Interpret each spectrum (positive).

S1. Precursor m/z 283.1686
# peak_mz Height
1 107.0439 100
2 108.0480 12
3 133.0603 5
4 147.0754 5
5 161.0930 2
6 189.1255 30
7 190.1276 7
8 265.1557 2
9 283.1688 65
Tentative composition C19H23O2+. A better scan would help confirm this. Some main peaks are unassigned, so the spectrum may be mixed. Observed at 210 s.

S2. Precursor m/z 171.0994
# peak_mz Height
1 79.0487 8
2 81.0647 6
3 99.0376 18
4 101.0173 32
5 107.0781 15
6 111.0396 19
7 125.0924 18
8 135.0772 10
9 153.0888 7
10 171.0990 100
Tentative composition C9H15O3+. A better scan would help confirm this. Observed at 204 s.

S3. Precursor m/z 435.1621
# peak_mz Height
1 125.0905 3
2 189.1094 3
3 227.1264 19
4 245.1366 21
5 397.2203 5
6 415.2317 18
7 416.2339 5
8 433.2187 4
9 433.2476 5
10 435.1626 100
Tentative composition C20H28NaO9+. A better scan would help confirm this. Observed at 207 s.
Peak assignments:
- m/z 435.1626 C20H28NaO9+ (precursor)
- m/z 189.1094 C9H17O4+

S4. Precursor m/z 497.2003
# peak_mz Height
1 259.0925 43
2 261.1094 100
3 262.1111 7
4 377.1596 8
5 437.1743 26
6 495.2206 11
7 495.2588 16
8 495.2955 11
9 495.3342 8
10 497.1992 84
Tentative composition C22H34NaO11+. A better scan would help confirm this. Observed at 208 s.
Peak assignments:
- m/z 497.1992 C22H34NaO11+ (precursor)
- m/z 437.1743 C20H30NaO9+ (C2H4O2 lost)
- m/z 377.1596 C20H25O7+
- m/z 259.0925 C13H16NaO4+

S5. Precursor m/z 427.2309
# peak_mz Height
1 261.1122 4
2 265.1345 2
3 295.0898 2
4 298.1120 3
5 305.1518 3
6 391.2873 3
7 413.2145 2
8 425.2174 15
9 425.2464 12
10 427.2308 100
Ion formula C20H36NaO8+; adduct and structure open. Another ion of the same compound would help confirm this. Observed at 203 s.

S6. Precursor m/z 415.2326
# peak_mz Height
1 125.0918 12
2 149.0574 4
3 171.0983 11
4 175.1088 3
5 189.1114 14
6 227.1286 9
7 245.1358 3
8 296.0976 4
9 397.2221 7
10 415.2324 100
Ion formula C21H35O8+; adduct and structure open. Another ion of the same compound would help confirm this. Observed at 206 s.

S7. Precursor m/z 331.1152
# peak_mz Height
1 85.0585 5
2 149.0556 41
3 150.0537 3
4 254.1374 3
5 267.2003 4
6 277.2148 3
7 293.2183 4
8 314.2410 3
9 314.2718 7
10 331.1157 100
Ion formula C18H19O6+; adduct and structure open. A better scan would help confirm this. Observed at 210 s.

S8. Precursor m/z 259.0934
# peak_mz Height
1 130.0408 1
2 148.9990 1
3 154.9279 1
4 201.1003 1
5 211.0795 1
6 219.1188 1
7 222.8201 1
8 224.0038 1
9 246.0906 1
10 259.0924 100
Tentative composition C13H16NaO4+. A better scan would help confirm this. Observed at 211 s.

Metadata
Species: Homo sapiens
Acquired on: maXis
Study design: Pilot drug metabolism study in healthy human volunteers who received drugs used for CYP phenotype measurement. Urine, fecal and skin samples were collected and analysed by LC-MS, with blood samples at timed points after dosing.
Clinical group: healthy
Material: skin
Data set: DrugMetabolism
